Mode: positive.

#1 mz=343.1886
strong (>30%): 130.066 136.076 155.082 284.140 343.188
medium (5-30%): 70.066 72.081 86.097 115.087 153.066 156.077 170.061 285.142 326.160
Ion formula probably C17H23N6O2+. Eluted at 1.2 min.
Peaks: 343.188 C17H23N6O2+ (precursor); 284.140 C16H18N3O2+; 170.061 C11H8NO+; 156.077 C6H10N3O2+; 155.082 C7H11N2O2+; 153.066 C7H9N2O2+; 136.076 C8H10NO+; 130.066 C9H8N+; 115.087 C5H11N2O+; 86.097 C5H12N+; 72.081 C4H10N+; 70.066 C4H8N+
Possible structures for C17H22N6O2 [M+H]+ (probability): 0.35 NC(N)=NCCCC1NC(=O)C(Cc2c[nH]c3ccccc23)NC1=O; 0.65 other

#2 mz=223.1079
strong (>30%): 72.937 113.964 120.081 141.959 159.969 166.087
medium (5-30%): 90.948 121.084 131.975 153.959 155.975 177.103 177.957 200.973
[M+H]+ of C11H14N2O3: Glycyl-phenylalanine, NCC(=O)NC(Cc1ccccc1)C(=O)O, or an isomer much like it. Some main peaks are unassigned, so the spectrum may be mixed. Eluted at 1.0 min.

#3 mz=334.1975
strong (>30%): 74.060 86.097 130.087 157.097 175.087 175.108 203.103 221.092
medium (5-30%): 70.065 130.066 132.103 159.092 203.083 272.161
[M+H]+ of C14H27N3O6; a weak lead is Thr-Thr-Leu, CC(C)CC(NC(=O)C(NC(=O)C(N)C(C)O)C(C)O)C(=O)O or something close to it. Eluted at 1.1 min.
Peaks: 272.161 C12H22N3O4+; 221.092 C11H13N2O3+; 203.103 C8H15N2O4+; 203.083 C11H11N2O2+; 175.108 C7H15N2O3+; 175.087 C10H11N2O+; 159.092 C10H11N2+; 157.097 C7H13N2O2+; 132.103 C6H14NO2+; 130.087 C6H12NO2+; 130.066 C9H8N+; 86.097 C5H12N+; 74.060 C3H8NO+; 70.065 C4H8N+
Possible structures for C14H27N3O6 [M+H]+ (probability): 0.19 Thr-Thr-Leu, CC(C)CC(NC(=O)C(NC(=O)C(N)C(C)O)C(C)O)C(=O)O; 0.07 Thr-Thr-Ile, CCC(C)C(NC(=O)C(NC(=O)C(N)C(C)O)C(C)O)C(=O)O; 0.74 other

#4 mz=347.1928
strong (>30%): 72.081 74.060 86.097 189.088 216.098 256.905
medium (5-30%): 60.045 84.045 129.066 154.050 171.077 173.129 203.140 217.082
C14H27N4O6+; most likely C14H26N4O6 as [M+H]+. No structure assigned. Eluted at 0.9 min.
Peaks: 217.082 C8H13N2O5+; 216.098 C8H14N3O4+; 203.140 C9H19N2O3+; 189.088 C7H13N2O4+; 173.129 C8H17N2O2+; 171.077 C7H11N2O3+; 154.050 C7H8NO3+; 129.066 C5H9N2O2+; 86.097 C5H12N+; 84.045 C4H6NO+; 74.060 C3H8NO+; 72.081 C4H10N+; 60.045 C2H6NO+

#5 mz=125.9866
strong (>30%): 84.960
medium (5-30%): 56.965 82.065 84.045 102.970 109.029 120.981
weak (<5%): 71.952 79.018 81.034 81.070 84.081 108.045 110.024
Likely calcium adduct ion: CaC3H4NO2+. Eluted at 1.2 min.

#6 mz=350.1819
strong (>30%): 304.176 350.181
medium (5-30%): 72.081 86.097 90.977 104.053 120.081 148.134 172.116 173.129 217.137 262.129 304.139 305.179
Ion formula probably C15H28NO8+. Eluted at 0.9 min.
Peaks: 350.181 C15H28NO8+ (precursor); 304.176 C14H26NO6+; 304.139 C13H22NO7+; 262.129 C11H20NO6+; 148.134 C7H18NO2+; 120.081 C8H10N+; 86.097 C5H12N+; 72.081 C4H10N+

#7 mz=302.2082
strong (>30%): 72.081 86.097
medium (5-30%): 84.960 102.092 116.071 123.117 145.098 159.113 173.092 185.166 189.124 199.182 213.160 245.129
C14H28N3O4+; most likely C14H27N3O4 as [M+H]+. No structure assigned. A better scan would help confirm this. Eluted at 1.0 min.
Peaks: 213.160 C11H21N2O2+; 199.182 C11H23N2O+; 189.124 C8H17N2O3+; 185.166 C10H21N2O+; 173.092 C7H13N2O3+; 159.113 C7H15N2O2+; 145.098 C6H13N2O2+; 123.117 C9H15+; 116.071 C5H10NO2+; 102.092 C5H12NO+; 86.097 C5H12N+; 72.081 C4H10N+

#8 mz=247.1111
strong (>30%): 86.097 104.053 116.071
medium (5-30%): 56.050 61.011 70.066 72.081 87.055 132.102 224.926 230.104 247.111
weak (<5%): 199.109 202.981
Likely Methionylproline, CSCCC(N)C(=O)N1CCCC1C(=O)O or a close isomer (C10H18N2O3S, [M+H]+). Likely class: Carboxylic acids and derivatives. Eluted at 0.8 min.
Peaks: 247.111 C10H19N2O3S+ (precursor); 199.109 C9H15N2O3+; 132.102 C6H14NO2+; 116.071 C5H10NO2+; 104.053 C4H10NS+; 87.055 C3H7N2O+; 86.097 C5H12N+; 72.081 C4H10N+; 70.066 C4H8N+; 61.011 C2H5S+; 56.050 C3H6N+
Possible structures for C10H18N2O3S [M+H]+ (probability): 0.73 Methionylproline, CSCCC(N)C(=O)N1CCCC1C(=O)O; 0.27 other

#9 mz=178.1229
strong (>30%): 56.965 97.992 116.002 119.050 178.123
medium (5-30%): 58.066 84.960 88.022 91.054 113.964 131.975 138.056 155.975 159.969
Ion formula probably C11H16NO+. The call may need more than this one scan. Some main peaks are unassigned, so the spectrum may be mixed. Eluted at 0.9 min.

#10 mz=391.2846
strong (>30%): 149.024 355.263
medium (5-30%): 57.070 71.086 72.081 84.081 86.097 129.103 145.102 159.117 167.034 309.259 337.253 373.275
Mass differences fit 2 H2O to 355.263, 3 H2O to 337.253. Small ions: 159.117 C12H15+, 145.102 C11H13+, 129.103 C6H13N2O+, 86.097 C5H12N+, 84.081 C5H10N+, 72.081 C4H10N+, 71.086 C5H11+, 57.070 C4H9+. Commonly read as 86.097 (leucine or isoleucine immonium), though other structures fit. Eluted at 1.1 min.

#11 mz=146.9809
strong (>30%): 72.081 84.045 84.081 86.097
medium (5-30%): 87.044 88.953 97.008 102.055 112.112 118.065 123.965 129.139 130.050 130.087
Unassigned. Eluted at 1.1 min.

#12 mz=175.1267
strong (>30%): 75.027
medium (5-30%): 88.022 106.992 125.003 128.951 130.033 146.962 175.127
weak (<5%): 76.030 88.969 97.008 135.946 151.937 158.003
Ion formula probably C8H19N2S+. Eluted at 1.1 min.
Peaks: 175.127 C8H19N2S+ (precursor); 88.022 C3H6NS+; 75.027 C3H7S+

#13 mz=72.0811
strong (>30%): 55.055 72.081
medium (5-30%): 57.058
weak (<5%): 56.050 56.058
Ion formula probably C4H10N+. Eluted at 0.8 min.
Peaks: 72.081 C4H10N+ (precursor); 55.055 C4H7+

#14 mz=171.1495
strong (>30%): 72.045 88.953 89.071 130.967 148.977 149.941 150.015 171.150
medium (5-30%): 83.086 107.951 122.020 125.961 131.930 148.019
Composition C9H19N2O+; not identified further. Some main peaks are unassigned, so the spectrum may be mixed. Eluted at 1.2 min.

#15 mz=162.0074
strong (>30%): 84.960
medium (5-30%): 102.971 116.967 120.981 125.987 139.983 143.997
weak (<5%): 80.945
Reads as inorganic or metal-containing ion. Eluted at 1.0 min.

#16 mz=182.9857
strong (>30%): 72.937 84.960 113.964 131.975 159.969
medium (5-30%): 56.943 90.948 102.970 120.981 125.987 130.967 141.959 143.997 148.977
Reads as inorganic or metal-containing ion. Eluted at 0.9 min.

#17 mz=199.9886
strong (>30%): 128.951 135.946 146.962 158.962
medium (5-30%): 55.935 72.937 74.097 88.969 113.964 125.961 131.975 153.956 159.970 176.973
Reads as inorganic or metal-containing ion. Eluted at 1.0 min.

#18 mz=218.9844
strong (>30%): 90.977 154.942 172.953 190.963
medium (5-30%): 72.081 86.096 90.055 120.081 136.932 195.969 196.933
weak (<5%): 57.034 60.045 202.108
Reads as inorganic or metal-containing ion. Eluted at 1.0 min.

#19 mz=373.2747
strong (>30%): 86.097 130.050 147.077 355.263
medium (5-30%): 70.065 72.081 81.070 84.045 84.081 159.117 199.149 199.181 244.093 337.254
Mass differences fit 2 H2O to 337.254. Small ions: 159.117 C12H15+, 147.077 C5H11N2O3+, 130.050 C5H8NO3+, 86.097 C5H12N+, 84.081 C5H10N+, 84.045 C4H6NO+, 81.070 C6H9+, 72.081 C4H10N+, 70.065 C4H8N+. Commonly read as 86.097 (leucine or isoleucine immonium), 70.065 (proline immonium), though other structures fit. Eluted at 1.0 min.

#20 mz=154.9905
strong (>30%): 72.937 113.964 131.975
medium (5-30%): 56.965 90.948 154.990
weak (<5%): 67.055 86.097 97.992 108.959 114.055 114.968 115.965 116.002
Reads as inorganic or metal-containing ion. Eluted at 1.1 min.

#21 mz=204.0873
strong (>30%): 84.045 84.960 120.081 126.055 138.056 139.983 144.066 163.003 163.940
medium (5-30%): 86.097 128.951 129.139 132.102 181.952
[M+H-H2O]+ of C8H15NO6; a weak lead is N-acetylglucosamine, CC(=O)NC1C(O)OC(CO)C(O)C1O or something close to it. Likely class: Organooxygen compounds. Eluted at 0.9 min.
Peaks: 144.066 C6H10NO3+; 138.056 C7H8NO2+; 132.102 C6H14NO2+; 126.055 C6H8NO2+; 86.097 C5H12N+; 84.045 C4H6NO+
Possible structures for C8H15NO6 [M+H-H2O]+ (probability): 0.20 N-acetylglucosamine, CC(=O)NC1C(O)OC(CO)C(O)C1O; 0.04 N-Acetyl-D-Mannosamine, CC(=O)NC(C=O)C(O)C(O)C(O)CO; 0.03 CC(=O)NC1C(O)C(O)OC(CO)C1O; 0.73 other

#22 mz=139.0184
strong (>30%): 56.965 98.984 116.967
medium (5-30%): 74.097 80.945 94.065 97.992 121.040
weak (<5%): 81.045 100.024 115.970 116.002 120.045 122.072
Likely calcium adduct ion: CaC4H7N2O+. Eluted at 0.7 min.

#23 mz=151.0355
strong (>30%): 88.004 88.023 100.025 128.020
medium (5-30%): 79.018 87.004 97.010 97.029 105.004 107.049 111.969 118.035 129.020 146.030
Small ions: 97.029 C5H5O2+. Eluted at 0.9 min.

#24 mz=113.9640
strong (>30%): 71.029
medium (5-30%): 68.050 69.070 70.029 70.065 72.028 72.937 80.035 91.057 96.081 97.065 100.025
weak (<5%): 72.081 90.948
No confident match or formula. Eluted at 0.8 min.

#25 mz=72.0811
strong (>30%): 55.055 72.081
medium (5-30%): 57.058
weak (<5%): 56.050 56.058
Composition C4H10N+; not identified further. Possibly formed in the source. Eluted at 1.0 min.
Peaks: 72.081 C4H10N+ (precursor); 55.055 C4H7+

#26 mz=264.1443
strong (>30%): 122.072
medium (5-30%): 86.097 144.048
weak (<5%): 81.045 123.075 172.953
Small ions: 122.072 C6H8N3+, 86.097 C5H12N+. Eluted at 1.1 min.

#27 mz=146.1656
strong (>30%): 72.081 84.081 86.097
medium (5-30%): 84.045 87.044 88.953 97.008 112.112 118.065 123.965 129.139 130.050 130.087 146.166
Likely spermidine, NCCCCNCCCN (C7H19N3, [M+H]+). Likely class: Organonitrogen compounds. A better scan would help confirm this. Eluted at 1.1 min.
Peaks: 146.166 C7H20N3+ (precursor); 129.139 C7H17N2+; 86.097 C5H12N+; 72.081 C4H10N+
Possible structures for C7H19N3 [M+H]+ (probability): 0.78 spermidine, NCCCCNCCCN; 0.22 other

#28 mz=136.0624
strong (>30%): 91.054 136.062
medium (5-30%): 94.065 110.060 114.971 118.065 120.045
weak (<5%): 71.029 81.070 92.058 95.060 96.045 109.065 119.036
Ion formula probably C5H6N5+. Eluted at 1.1 min.

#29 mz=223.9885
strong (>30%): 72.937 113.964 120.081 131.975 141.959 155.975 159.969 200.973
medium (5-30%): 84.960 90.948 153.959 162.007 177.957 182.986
Reads as inorganic or metal-containing ion. Eluted at 0.7 min.

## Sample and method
Sample origin: Mus musculus
Mass spectrometer: Q Exactive
Material: feces
Title: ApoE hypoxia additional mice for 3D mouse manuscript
